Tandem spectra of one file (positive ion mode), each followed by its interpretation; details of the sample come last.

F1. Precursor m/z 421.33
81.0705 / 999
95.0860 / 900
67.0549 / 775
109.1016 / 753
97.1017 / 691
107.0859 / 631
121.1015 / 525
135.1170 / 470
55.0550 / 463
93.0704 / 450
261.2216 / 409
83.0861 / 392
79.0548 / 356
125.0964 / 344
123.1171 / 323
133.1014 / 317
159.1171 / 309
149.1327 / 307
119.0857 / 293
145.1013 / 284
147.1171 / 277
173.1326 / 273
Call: Low-mass fragments fit 173.1326 C13H17+, 159.1171 C12H15+, 149.1327 C11H17+, 125.0964 C8H13O+, 123.1171 C9H15+, 119.0857 C9H11+, 109.1016 C8H13+, 107.0859 C8H11+, 97.1017 C7H13+, 95.0860 C7H11+, 93.0704 C7H9+, 83.0861 C6H11+, 81.0705 C6H9+, 79.0548 C6H7+, 67.0549 C5H7+, 55.0550 C4H7+. Elutes at 468 s.

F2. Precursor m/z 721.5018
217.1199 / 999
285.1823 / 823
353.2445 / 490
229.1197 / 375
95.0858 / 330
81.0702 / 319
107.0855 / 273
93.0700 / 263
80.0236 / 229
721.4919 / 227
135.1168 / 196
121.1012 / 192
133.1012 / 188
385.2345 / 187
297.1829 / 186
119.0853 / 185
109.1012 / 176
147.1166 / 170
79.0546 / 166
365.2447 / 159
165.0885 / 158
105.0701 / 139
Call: Low-mass fragments fit 119.0853 C9H11+, 109.1012 C8H13+, 107.0855 C8H11+, 105.0701 C8H9+, 95.0858 C7H11+, 93.0700 C7H9+, 81.0702 C6H9+, 79.0546 C6H7+. Elutes at 471 s.

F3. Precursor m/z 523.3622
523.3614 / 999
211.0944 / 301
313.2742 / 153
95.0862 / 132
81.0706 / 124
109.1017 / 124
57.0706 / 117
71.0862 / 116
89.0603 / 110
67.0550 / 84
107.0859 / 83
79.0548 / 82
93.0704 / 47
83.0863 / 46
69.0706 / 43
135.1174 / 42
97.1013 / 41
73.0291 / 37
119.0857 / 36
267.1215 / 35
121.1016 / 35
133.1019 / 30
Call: Low-mass fragments fit 119.0857 C9H11+, 109.1017 C8H13+, 107.0859 C8H11+, 97.1013 C7H13+, 95.0862 C7H11+, 93.0704 C7H9+, 89.0603 C4H9O2+, 83.0863 C6H11+, 81.0706 C6H9+, 79.0548 C6H7+, 73.0291 C3H5O2+, 71.0862 C5H11+, 69.0706 C5H9+, 67.0550 C5H7+, 57.0706 C4H9+. Elutes at 472 s.

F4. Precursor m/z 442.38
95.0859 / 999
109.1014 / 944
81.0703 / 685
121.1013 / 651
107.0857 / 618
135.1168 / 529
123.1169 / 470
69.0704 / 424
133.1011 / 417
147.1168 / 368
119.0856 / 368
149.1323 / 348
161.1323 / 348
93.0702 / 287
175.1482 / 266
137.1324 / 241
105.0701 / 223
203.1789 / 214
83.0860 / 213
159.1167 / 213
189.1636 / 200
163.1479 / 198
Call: Low-mass fragments fit 163.1479 C12H19+, 161.1323 C12H17+, 159.1167 C12H15+, 149.1323 C11H17+, 137.1324 C10H17+, 123.1169 C9H15+, 119.0856 C9H11+, 109.1014 C8H13+, 107.0857 C8H11+, 105.0701 C8H9+, 95.0859 C7H11+, 93.0702 C7H9+, 83.0860 C6H11+, 81.0703 C6H9+, 69.0704 C5H9+. Elutes at 473 s.

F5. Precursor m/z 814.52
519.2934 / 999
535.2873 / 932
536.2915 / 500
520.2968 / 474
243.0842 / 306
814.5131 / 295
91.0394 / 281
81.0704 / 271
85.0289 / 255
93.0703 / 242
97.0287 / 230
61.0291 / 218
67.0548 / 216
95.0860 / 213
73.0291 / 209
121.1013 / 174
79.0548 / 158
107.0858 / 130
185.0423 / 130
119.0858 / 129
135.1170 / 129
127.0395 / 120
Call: Tentative composition C45H74NaO11+. The selected precursor is its M+1 isotope peak. Estimated probability 0.73. Elutes at 476 s.

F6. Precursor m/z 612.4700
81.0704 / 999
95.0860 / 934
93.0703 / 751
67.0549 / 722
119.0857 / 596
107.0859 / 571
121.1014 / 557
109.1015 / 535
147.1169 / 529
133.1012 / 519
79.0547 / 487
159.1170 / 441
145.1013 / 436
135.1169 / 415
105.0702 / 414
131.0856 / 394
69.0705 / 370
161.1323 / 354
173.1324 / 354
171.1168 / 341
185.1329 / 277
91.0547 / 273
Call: The ion is C39H63O5+. The selected precursor is its M+1 isotope peak. Estimated probability 0.94. Elutes at 476 s.

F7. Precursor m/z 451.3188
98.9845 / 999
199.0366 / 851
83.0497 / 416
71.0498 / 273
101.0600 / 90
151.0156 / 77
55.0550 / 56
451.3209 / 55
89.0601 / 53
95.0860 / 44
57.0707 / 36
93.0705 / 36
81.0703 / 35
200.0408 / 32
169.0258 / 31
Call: Low-mass fragments fit 101.0600 C5H9O2+, 89.0601 C4H9O2+, 83.0497 C5H7O+, 71.0498 C4H7O+, 55.0550 C4H7+. Elutes at 476 s.

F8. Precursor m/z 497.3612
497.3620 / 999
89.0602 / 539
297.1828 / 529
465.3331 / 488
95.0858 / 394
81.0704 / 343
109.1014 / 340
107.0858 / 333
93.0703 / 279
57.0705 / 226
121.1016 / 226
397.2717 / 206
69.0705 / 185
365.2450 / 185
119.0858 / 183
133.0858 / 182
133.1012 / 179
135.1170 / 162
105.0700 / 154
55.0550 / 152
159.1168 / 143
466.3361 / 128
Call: Low-mass fragments fit 159.1168 C12H15+, 119.0858 C9H11+, 109.1014 C8H13+, 107.0858 C8H11+, 105.0700 C8H9+, 95.0858 C7H11+, 93.0703 C7H9+, 89.0602 C4H9O2+, 81.0704 C6H9+, 69.0705 C5H9+, 57.0705 C4H9+, 55.0550 C4H7+. Elutes at 476 s.

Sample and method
Organism or sample type: Euphorbiaceae
Acquired on: Q-Exactive Plus
Preparation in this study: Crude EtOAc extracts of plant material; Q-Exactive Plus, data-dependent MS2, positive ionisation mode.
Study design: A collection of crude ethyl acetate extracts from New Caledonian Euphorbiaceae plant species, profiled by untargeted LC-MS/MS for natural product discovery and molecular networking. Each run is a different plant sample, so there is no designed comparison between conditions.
Sample metadata: setting: New Caledonia; method: Q-Exactive Plus, ddMS2, positive mode; extract: ethyl acetate; material: plant crude extract
Project: New Caledonian Euphorbiaceae part1
Accession: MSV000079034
